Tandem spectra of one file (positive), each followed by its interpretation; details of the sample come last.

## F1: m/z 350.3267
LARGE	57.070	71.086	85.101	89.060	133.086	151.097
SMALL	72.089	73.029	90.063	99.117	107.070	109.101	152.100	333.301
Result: Tentatively 2-[2-(2-tridecoxyethoxy)ethoxy]ethanol, CCCCCCCCCCCCCOCCOCCOCCO or a related isomer (C19H40O4, [M+NH4]+). Confidence 0.59. RT = 5.5 min.
Ranked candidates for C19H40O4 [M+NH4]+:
  2-[2-(2-tridecoxyethoxy)ethoxy]ethanol, CCCCCCCCCCCCCOCCOCCOCCO, p=0.59
  2-[2-[2-(11-methyldodecoxy)ethoxy]ethoxy]ethanol, CC(C)CCCCCCCCCCOCCOCCOCCO, p=0.07
  none of these, p=0.34
Assigned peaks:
  57.070 C4H9+
  71.086 C5H11+
  73.029 C3H5O2+
  85.101 C6H13+
  107.070 C4H11O3+
  151.097 C6H15O4+ (loss of C13H29N)
  333.301 C19H41O4+ (loss of NH3)

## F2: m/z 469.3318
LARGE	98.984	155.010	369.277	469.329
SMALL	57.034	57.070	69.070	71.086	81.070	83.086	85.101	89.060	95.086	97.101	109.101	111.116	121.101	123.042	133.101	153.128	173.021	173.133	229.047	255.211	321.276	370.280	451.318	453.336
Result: By mass alone: 173.133 C13H17+, 109.101 C8H13+, 97.101 C7H13+, 69.070 C5H9+. RT = 5.6 min

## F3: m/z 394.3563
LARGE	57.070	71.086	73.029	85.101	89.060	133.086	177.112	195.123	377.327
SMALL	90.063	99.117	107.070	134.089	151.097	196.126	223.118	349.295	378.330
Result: Ion C21H48NO5+, likely [M+NH4]+ of C21H44O5; structure open. Confidence 0.86. RT = 5.6 min.
Ranked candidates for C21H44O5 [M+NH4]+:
  2-[2-[2-(2-tridecoxyethoxy)ethoxy]ethoxy]ethanol, CCCCCCCCCCCCCOCCOCCOCCOCCO, p=0.30
  none of these, p=0.70
Assigned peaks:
  57.070 C4H9+
  71.086 C5H11+
  73.029 C3H5O2+
  85.101 C6H13+
  107.070 C4H11O3+
  151.097 C6H15O4+
  195.123 C8H19O5+ (loss of C13H29N)
  349.295 C19H41O5+ (loss of C2H7N)
  377.327 C21H45O5+ (loss of NH3)

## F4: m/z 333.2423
LARGE	149.096	150.100
SMALL	58.066	91.054	240.269
Result: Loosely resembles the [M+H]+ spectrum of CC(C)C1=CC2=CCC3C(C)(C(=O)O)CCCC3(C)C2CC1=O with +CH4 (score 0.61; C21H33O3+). Tentative formulas, best first: C21H33O3+, score 0.69. Assuming C21H33O3+: peaks explained: 149.096 C10H13O+, 91.054 C7H7+. RT = 5.5 min

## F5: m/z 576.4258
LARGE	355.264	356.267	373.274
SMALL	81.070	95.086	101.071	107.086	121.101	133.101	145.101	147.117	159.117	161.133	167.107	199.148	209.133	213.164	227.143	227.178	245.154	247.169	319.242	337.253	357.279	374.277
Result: Ion formula probably C34H58NO6+. Confidence 0.57. RT = 5.6 min.
Assigned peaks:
  159.117 C12H15+
  213.164 C16H21+
  245.154 C16H21O2+
  355.264 C24H35O2+
  373.274 C24H37O3+

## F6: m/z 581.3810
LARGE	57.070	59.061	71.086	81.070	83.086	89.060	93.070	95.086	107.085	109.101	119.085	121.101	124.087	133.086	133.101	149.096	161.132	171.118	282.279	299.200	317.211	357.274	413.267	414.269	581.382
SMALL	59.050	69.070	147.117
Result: By mass alone: 171.118 C13H15+, 161.132 C12H17+, 147.117 C11H15+, 133.101 C10H13+, 121.101 C9H13+, 119.085 C9H11+, 109.101 C8H13+, 107.085 C8H11+, 95.086 C7H11+, 93.070 C7H9+, 89.060 C4H9O2+, 83.086 C6H11+, 81.070 C6H9+, 71.086 C5H11+, 69.070 C5H9+, 59.061 C2H7N2+, 59.050 C3H7O+, 57.070 C4H9+. Possible markers: 89.060 (polyethylene glycol unit). RT = 5.6 min

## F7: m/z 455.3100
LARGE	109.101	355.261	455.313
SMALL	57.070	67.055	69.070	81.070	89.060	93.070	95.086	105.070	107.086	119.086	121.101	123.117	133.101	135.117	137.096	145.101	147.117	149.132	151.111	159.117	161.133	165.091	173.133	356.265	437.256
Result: Ion formula probably C27H44NaO4+. This ion alone may not settle the call. Confidence 0.54. RT = 5.5 min.
Assigned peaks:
  57.070 C4H9+
  67.055 C5H7+
  69.070 C5H9+
  81.070 C6H9+
  93.070 C7H9+
  95.086 C7H11+
  105.070 C8H9+
  107.086 C8H11+
  109.101 C8H13+
  119.086 C9H11+
  121.101 C9H13+
  123.117 C9H15+
  133.101 C10H13+
  135.117 C10H15+
  137.096 C9H13O+
  145.101 C11H13+
  147.117 C11H15+
  149.132 C11H17+
  151.111 C10H15O+
  159.117 C12H15+
  161.133 C12H17+
  165.091 C10H13O2+
  173.133 C13H17+
  455.313 precursor

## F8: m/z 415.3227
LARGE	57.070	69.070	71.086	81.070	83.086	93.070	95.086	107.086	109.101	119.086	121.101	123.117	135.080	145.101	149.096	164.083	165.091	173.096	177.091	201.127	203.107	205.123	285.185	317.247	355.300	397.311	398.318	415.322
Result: Ion formula C27H43O3+; adduct and structure open. A better scan would help confirm this. Confidence 0.97. RT = 5.5 min.
Assigned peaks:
  57.070 C4H9+
  69.070 C5H9+
  71.086 C5H11+
  81.070 C6H9+
  83.086 C6H11+
  93.070 C7H9+
  95.086 C7H11+
  107.086 C8H11+
  109.101 C8H13+
  119.086 C9H11+
  121.101 C9H13+
  123.117 C9H15+
  135.080 C9H11O+
  145.101 C11H13+
  149.096 C10H13O+
  164.083 C10H12O2+•
  165.091 C10H13O2+
  173.096 C12H13O+
  177.091 C11H13O2+
  201.127 C14H17O+
  203.107 C13H15O2+
  205.123 C13H17O2+
  285.185 C19H25O2+ (loss of C8H18O)
  317.247 C21H33O2+ (loss of C6H10O)
  355.300 C25H39O+ (loss of C2H4O2)
  397.311 C27H41O2+ (loss of H2O)
  398.318 C27H42O2+•
  415.322 precursor

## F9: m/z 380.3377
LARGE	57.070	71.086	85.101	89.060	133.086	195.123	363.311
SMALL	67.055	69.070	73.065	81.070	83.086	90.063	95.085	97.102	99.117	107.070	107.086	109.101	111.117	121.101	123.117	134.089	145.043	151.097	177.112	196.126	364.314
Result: [M+NH4]+ of C20H42O5; probably 3,6,9,12-Tetraoxatetracosan-1-ol, CCCCCCCCCCCCOCCOCCOCCOCCO or a near isomer. Confidence 0.79. RT = 5.5 min.
Ranked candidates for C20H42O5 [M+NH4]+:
  3,6,9,12-Tetraoxatetracosan-1-ol, CCCCCCCCCCCCOCCOCCOCCOCCO, p=0.79
  2-[2-[2-[2-(3-methylundecoxy)ethoxy]ethoxy]ethoxy]ethanol, CCCCCCCCC(C)CCOCCOCCOCCOCCO, p=0.06
  none of these, p=0.15
Assigned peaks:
  57.070 C4H9+
  69.070 C5H9+
  71.086 C5H11+
  81.070 C6H9+
  83.086 C6H11+
  85.101 C6H13+
  95.085 C7H11+
  107.070 C4H11O3+
  151.097 C6H15O4+
  195.123 C8H19O5+ (loss of C12H27N)
  363.311 C20H43O5+ (loss of NH3)

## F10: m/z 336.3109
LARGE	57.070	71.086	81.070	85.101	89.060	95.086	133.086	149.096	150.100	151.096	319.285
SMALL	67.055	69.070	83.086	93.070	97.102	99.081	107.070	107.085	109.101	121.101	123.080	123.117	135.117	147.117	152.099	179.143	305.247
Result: [M+NH4]+ of C18H38O4; probably Triethylene Glycol Monododecyl Ether, CCCCCCCCCCCCOCCOCCOCCO or a near isomer. Confidence 0.75. RT = 5.5 min.
Ranked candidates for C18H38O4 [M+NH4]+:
  Triethylene Glycol Monododecyl Ether, CCCCCCCCCCCCOCCOCCOCCO, p=0.75
  2-[2-[2-(10-methylundecoxy)ethoxy]ethoxy]ethanol, CC(C)CCCCCCCCCOCCOCCOCCO, p=0.03
  none of these, p=0.22
Assigned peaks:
  57.070 C4H9+
  67.055 C5H7+
  69.070 C5H9+
  71.086 C5H11+
  81.070 C6H9+
  83.086 C6H11+
  85.101 C6H13+
  93.070 C7H9+
  95.086 C7H11+
  97.102 C7H13+
  99.081 C6H11O+
  107.070 C4H11O3+
  107.085 C8H11+
  109.101 C8H13+
  121.101 C9H13+
  123.080 C8H11O+
  123.117 C9H15+
  135.117 C10H15+
  147.117 C11H15+ (loss of C7H27NO4)
  151.096 C6H15O4+ (loss of C12H27N)
  179.143 C12H19O+ (loss of C6H23NO3)
  319.285 C18H39O4+ (loss of NH3)

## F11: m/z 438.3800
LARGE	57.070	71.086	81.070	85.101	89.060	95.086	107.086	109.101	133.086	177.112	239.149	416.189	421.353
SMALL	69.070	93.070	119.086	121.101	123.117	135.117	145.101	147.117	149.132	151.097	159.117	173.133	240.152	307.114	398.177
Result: Ion formula probably C23H52NO6+. Confidence 0.56. RT = 5.6 min.
Ranked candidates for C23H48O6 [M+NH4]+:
  2-[2-[2-[2-(2-tridecoxyethoxy)ethoxy]ethoxy]ethoxy]ethanol, CCCCCCCCCCCCCOCCOCCOCCOCCOCCO, p=0.39
  none of these, p=0.61
Assigned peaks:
  57.070 C4H9+
  69.070 C5H9+
  71.086 C5H11+
  81.070 C6H9+
  85.101 C6H13+
  93.070 C7H9+
  95.086 C7H11+
  107.086 C8H11+
  109.101 C8H13+
  119.086 C9H11+
  121.101 C9H13+
  123.117 C9H15+
  135.117 C10H15+
  145.101 C11H13+
  147.117 C11H15+
  149.132 C11H17+
  151.097 C6H15O4+
  159.117 C12H15+
  173.133 C13H17+
  239.149 C10H23O6+ (loss of C13H29N)
  421.353 C23H49O6+ (loss of NH3)

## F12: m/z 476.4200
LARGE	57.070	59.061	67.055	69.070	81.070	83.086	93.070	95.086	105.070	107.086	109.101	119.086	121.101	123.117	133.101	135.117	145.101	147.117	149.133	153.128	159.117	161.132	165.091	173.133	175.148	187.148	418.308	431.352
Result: By mass alone: 173.133 C13H17+, 161.132 C12H17+, 159.117 C12H15+, 149.133 C11H17+, 147.117 C11H15+, 145.101 C11H13+, 135.117 C10H15+, 133.101 C10H13+, 123.117 C9H15+, 121.101 C9H13+, 119.086 C9H11+, 109.101 C8H13+, 107.086 C8H11+, 105.070 C8H9+, 95.086 C7H11+, 93.070 C7H9+, 83.086 C6H11+, 81.070 C6H9+, 69.070 C5H9+, 67.055 C5H7+, 59.061 C2H7N2+, 57.070 C4H9+. RT = 5.6 min

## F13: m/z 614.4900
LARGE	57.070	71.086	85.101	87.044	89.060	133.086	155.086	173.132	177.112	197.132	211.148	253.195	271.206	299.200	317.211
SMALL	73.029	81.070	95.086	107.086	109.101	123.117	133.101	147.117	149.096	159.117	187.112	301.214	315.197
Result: By mass alone: 173.132 C13H17+, 159.117 C12H15+, 155.086 C12H11+, 147.117 C11H15+, 133.101 C10H13+, 123.117 C9H15+, 109.101 C8H13+, 107.086 C8H11+, 95.086 C7H11+, 89.060 C4H9O2+, 87.044 C4H7O2+, 85.101 C6H13+, 81.070 C6H9+, 73.029 C3H5O2+, 71.086 C5H11+, 57.070 C4H9+. Possible markers: 89.060 (polyethylene glycol unit). RT = 5.6 min

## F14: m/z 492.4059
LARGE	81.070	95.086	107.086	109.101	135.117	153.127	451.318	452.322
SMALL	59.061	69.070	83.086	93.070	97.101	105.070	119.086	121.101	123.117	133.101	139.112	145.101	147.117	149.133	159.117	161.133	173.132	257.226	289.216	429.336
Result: Ion C30H54NO4+, likely [M+NH4]+ of C30H50O4; structure open. Some main peaks are unassigned, so the spectrum may be mixed. RT = 5.6 min

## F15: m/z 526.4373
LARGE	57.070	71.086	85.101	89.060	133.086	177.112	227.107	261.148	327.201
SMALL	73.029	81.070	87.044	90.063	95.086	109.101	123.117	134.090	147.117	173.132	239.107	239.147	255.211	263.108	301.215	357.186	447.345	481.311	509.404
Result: By mass alone: 123.117 C9H15+, 109.101 C8H13+, 89.060 C4H9O2+, 85.101 C6H13+, 73.029 C3H5O2+, 71.086 C5H11+, 57.070 C4H9+. Possible markers: 89.060 (polyethylene glycol unit). RT = 5.5 min

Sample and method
Organism: Rattus norvegicus
Mass spectrometer: Q Exactive
Preparation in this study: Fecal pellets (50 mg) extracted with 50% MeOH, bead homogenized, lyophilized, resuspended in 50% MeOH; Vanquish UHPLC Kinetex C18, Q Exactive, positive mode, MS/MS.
Material: feces
Title: ONR RatStudy
Repository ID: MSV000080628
